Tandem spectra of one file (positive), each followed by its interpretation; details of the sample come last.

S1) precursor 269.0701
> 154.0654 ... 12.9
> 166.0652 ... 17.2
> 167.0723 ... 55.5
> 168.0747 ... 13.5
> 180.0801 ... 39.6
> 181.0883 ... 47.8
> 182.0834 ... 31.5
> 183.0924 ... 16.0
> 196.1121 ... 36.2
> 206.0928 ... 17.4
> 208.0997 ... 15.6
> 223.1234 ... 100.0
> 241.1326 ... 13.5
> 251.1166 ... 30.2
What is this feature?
Likely calcium adduct ion: CaC8H20NO4Cl+. Retention 817 s.

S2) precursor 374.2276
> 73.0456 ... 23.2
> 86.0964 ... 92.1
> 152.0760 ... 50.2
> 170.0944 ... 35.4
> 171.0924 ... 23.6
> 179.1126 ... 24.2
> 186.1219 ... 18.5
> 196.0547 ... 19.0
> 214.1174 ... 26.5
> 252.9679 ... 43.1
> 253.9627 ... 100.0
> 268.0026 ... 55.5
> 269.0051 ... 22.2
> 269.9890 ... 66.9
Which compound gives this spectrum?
Tentative composition C17H32N3O6+. This ion alone may not settle the call. Retention 819 s.

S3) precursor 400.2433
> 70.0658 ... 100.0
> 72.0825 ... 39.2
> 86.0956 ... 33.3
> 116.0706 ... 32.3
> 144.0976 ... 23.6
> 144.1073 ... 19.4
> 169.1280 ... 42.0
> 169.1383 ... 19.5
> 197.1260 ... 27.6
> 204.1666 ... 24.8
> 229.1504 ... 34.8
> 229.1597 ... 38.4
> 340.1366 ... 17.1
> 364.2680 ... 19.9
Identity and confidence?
Precursor loses HCl to 364.2680. Low-mass fragments fit 116.0706 C5H10NO2+, 86.0956 C5H12N+, 70.0658 C4H8N+. No formula scored well. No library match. Retention 819 s.

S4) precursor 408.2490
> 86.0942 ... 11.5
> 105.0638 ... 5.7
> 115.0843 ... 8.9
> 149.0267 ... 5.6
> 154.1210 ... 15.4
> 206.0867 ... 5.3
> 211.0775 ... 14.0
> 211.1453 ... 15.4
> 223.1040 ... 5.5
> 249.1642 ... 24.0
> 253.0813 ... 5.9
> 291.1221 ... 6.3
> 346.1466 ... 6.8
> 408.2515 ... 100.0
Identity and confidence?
Ion C21H34N3O5+, likely [M+H]+ of C21H33N3O5; structure open. A better scan would help confirm this. Retention 819 s.
Peaks: 211.0775 C14H11O2+ | 211.1453 C11H19N2O2+ | 249.1642 C19H21+ | 253.0813 C11H13N2O5+ | 408.2515 C21H34N3O5+ precursor

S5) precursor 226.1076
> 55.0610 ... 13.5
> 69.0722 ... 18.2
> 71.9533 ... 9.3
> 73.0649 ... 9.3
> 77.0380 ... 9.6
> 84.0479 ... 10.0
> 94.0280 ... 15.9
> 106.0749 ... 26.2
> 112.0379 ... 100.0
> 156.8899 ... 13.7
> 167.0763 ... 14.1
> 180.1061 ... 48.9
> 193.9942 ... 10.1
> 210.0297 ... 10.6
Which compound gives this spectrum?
Ion C11H16NO4+, likely [M+H]+ of C11H15NO4; structure open. Much of the strong signal is not assigned to this ion. Retention 820 s.

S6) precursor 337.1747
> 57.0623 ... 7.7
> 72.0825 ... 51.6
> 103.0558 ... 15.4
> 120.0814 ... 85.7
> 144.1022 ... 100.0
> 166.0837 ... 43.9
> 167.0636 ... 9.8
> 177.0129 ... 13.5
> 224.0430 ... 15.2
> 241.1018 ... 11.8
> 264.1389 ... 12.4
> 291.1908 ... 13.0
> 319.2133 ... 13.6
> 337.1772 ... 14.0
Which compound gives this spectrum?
Low-mass fragments fit 120.0814 C8H10N+. No formula scored well. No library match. Retention 820 s.

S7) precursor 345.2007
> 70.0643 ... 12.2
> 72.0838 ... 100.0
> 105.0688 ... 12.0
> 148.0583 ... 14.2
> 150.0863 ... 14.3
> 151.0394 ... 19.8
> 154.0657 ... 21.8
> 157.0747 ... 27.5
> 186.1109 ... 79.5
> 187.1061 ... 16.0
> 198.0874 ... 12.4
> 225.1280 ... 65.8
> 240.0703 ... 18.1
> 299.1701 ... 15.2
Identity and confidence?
Low-mass fragments fit 70.0643 C4H8N+. No formula scored well. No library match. Retention 820 s.

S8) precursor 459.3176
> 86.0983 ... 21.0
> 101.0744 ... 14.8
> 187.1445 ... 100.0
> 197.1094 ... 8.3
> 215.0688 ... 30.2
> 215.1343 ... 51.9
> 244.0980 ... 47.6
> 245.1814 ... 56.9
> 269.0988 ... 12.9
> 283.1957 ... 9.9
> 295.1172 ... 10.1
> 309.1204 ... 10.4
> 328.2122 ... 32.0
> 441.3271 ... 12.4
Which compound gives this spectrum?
Tentative composition C22H43N4O6+. Retention 820 s.
Peaks: 187.1445 C9H19N2O2+ | 215.0688 C11H9N3O2+• | 244.0980 C14H14NO3+ | 328.2122 C17H30NO5+

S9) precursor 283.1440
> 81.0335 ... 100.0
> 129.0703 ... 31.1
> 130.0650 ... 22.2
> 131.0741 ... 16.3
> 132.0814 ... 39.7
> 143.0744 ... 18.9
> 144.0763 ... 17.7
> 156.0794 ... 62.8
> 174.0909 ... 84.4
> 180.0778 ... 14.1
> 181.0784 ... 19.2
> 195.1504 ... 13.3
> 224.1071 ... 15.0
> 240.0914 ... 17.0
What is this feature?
Low-mass fragments fit 132.0814 C9H10N+, 130.0650 C9H8N+, 129.0703 C10H9+. No formula scored well. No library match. Retention 821 s.

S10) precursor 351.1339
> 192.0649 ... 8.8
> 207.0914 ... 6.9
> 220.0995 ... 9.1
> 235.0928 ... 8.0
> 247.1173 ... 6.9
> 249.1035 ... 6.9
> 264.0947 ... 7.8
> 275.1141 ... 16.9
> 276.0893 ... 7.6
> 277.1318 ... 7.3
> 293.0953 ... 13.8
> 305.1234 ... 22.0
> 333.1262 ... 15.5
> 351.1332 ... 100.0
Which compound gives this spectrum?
Tentative composition C20H19N2O4+. Retention 821 s.

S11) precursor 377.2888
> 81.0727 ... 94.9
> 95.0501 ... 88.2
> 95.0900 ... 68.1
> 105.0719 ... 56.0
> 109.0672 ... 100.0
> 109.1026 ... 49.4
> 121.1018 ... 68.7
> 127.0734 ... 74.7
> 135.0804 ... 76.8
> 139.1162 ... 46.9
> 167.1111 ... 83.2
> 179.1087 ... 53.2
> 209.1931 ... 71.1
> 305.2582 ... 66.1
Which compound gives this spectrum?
Low-mass fragments fit 121.1018 C9H13+, 109.1026 C8H13+, 95.0501 C6H7O+. No formula scored well. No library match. Retention 821 s.

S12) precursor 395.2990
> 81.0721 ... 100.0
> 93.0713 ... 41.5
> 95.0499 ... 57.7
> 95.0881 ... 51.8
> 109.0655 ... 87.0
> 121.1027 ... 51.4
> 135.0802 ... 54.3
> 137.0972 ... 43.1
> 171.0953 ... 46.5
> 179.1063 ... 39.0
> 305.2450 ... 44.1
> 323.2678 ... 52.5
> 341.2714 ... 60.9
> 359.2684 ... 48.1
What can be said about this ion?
Low-mass fragments fit 137.0972 C9H13O+, 121.1027 C9H13+, 95.0499 C6H7O+, 93.0713 C7H9+. No formula scored well. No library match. Retention 821 s.

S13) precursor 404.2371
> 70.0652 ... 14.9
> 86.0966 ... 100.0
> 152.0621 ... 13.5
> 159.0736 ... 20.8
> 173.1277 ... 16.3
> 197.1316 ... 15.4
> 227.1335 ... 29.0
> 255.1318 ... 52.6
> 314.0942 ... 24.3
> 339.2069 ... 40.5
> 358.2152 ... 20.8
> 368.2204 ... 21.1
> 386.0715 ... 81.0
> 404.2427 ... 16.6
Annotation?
Low-mass fragments fit 86.0966 C5H12N+, 70.0652 C4H8N+. No formula scored well. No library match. Retention 821 s.

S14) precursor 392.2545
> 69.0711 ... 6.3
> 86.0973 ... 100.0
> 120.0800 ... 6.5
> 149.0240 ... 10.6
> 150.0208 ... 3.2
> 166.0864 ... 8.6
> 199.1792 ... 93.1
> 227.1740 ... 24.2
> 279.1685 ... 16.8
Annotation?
Tentatively Leu-Leu-Phe, CC(C)CC(N)C(=O)NC(CC(C)C)C(=O)NC(Cc1ccccc1)C(=O)O or a related isomer (C21H33N3O4, [M+H]+). Retention 822 s.

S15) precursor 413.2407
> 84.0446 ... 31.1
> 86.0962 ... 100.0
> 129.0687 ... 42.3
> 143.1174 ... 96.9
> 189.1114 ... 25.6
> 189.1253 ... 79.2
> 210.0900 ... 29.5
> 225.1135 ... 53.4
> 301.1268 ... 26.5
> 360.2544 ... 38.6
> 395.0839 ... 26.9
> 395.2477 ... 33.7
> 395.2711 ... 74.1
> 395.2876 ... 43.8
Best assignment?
Low-mass fragments fit 86.0962 C5H12N+, 84.0446 C4H6NO+. No formula scored well. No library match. Retention 822 s.

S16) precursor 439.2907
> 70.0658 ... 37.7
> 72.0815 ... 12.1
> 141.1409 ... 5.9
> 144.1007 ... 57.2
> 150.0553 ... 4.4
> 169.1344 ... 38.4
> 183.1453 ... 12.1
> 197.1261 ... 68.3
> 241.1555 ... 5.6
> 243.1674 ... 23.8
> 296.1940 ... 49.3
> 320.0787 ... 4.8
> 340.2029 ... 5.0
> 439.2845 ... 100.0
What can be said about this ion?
Low-mass fragments fit 72.0815 C4H10N+, 70.0658 C4H8N+. No formula scored well. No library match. Retention 822 s.

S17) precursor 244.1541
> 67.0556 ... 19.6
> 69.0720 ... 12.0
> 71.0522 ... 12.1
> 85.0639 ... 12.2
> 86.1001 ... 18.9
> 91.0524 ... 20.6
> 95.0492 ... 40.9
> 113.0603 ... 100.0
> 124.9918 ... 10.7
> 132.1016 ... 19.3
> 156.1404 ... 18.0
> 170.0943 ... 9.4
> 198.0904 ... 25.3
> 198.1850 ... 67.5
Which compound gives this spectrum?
Tentative composition C12H22NO4+. This ion alone may not settle the call. Retention 826 s.
Peaks: 85.0639 C5H9O+ | 95.0492 C6H7O+ | 113.0603 C6H9O2+ | 198.0904 C10H14O4+•

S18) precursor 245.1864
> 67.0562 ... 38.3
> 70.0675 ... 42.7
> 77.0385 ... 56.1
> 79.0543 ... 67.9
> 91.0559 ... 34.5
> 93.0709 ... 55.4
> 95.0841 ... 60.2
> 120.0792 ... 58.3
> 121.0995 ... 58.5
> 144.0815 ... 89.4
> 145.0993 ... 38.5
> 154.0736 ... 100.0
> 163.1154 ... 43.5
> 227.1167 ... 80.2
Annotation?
Low-mass fragments fit 79.0543 C6H7+. No formula scored well. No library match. Retention 827 s.

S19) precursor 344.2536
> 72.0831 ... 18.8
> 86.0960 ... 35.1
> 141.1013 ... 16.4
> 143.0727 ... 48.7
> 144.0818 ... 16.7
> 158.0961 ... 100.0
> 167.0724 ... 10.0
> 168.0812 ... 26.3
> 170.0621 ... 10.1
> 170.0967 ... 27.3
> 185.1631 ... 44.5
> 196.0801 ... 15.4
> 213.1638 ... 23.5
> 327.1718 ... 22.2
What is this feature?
Tentative composition C17H34N3O4+. A better scan would help confirm this. Retention 827 s.
Peaks: 86.0960 C5H12N+ | 143.0727 C10H9N+• | 144.0818 C10H10N+ | 158.0961 C11H12N+ | 167.0724 C12H9N+• | 168.0812 C12H10N+ | 170.0967 C12H12N+ | 213.1638 C16H21+

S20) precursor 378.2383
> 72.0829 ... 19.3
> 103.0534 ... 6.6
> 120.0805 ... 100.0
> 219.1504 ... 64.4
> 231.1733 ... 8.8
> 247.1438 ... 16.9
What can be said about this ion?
Tentatively Phe-Leu-Val, CC(C)CC(NC(=O)C(N)Cc1ccccc1)C(=O)NC(C(=O)O)C(C)C or a related isomer (C20H31N3O4, [M+H]+). Retention 827 s.
Peaks: 103.0534 C8H7+ | 120.0805 C8H10N+ | 219.1504 C13H19N2O+ | 247.1438 C14H19N2O2+

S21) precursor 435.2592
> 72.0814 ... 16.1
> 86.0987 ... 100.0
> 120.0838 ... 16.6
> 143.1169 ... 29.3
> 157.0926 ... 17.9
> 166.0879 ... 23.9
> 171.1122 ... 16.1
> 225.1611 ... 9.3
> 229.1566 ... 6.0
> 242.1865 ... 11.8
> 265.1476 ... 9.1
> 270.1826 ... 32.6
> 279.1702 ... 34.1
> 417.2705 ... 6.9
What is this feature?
Tentative composition C22H35N4O5+. A better scan would help confirm this. Retention 827 s.

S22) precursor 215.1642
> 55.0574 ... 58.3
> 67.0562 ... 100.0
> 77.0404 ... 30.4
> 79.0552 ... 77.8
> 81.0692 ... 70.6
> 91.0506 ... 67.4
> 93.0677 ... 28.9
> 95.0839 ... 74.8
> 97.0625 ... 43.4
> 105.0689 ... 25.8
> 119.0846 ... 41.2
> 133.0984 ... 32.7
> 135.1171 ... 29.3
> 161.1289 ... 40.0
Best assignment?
Composition C12H23O3+; not identified further. This ion alone may not settle the call. Much of the strong signal is not assigned to this ion. Retention 829 s.

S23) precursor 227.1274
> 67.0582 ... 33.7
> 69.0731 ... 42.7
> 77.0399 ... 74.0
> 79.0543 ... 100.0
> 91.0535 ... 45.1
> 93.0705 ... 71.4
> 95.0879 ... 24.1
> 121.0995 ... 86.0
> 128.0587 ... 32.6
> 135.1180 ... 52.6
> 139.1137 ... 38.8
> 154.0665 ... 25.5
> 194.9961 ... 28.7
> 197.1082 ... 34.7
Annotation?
Composition C12H19O4+; not identified further. Retention 829 s.

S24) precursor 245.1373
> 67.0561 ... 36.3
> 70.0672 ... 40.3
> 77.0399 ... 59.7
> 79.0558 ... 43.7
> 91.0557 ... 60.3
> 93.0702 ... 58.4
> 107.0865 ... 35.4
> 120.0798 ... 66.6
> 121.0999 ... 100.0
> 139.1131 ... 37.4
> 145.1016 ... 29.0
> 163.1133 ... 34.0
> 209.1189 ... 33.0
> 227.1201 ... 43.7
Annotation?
Low-mass fragments fit 145.1016 C11H13+, 107.0865 C8H11+, 93.0702 C7H9+, 77.0399 C6H5+. No formula scored well. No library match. Retention 829 s.

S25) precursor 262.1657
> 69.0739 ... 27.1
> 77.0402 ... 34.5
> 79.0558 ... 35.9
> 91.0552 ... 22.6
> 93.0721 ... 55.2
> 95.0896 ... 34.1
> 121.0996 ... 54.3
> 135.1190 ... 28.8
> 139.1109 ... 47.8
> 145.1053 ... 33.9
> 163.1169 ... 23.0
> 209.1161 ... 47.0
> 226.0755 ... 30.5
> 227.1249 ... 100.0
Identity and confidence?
Tentative composition C12H24NO5+. A better scan would help confirm this. Retention 829 s.

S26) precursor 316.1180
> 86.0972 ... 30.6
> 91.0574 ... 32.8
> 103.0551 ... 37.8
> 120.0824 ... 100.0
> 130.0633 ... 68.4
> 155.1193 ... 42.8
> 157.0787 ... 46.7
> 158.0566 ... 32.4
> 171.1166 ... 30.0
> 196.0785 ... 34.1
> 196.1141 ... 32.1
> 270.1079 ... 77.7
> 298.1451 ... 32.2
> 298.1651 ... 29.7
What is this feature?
Low-mass fragments fit 155.1193 C8H15N2O+, 103.0551 C8H7+, 86.0972 C5H12N+. No formula scored well. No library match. Retention 829 s.

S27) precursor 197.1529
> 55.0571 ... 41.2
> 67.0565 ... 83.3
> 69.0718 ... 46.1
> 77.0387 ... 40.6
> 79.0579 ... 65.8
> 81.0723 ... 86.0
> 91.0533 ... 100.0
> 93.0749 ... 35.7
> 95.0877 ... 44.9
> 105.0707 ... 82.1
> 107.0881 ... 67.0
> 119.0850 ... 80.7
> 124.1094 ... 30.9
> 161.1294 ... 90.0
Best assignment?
No formula scored well. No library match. Retention 830 s.

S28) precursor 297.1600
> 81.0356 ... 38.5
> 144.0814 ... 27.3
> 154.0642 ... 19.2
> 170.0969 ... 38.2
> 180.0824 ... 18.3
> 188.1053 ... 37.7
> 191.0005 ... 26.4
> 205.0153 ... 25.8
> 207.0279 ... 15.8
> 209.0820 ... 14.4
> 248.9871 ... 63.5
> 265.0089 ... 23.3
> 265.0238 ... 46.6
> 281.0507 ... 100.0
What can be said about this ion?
Low-mass fragments fit 170.0969 C12H12N+, 144.0814 C10H10N+. No formula scored well. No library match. Retention 831 s.

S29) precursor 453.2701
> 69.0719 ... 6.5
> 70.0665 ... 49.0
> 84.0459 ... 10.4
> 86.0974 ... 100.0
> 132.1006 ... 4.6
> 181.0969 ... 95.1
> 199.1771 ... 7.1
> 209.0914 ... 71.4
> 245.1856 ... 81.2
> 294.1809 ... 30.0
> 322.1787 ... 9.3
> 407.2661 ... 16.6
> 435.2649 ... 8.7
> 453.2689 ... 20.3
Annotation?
Ion C22H37N4O6+, likely [M+H]+ of C22H36N4O6; structure open. Retention 831 s.
Peaks: 70.0665 C4H8N+ | 86.0974 C5H12N+ | 181.0969 C9H13N2O2+ | 209.0914 C10H13N2O3+ | 245.1856 C12H25N2O3+ | 294.1809 C15H24N3O3+ | 407.2661 C21H35N4O4+ loss of CH2O2 | 453.2689 C22H37N4O6+ precursor

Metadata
Source given for the study: vinegar
Instrument: Agilent 5977B,  TripleTOF5600
Material: commercial vinegar
Dataset: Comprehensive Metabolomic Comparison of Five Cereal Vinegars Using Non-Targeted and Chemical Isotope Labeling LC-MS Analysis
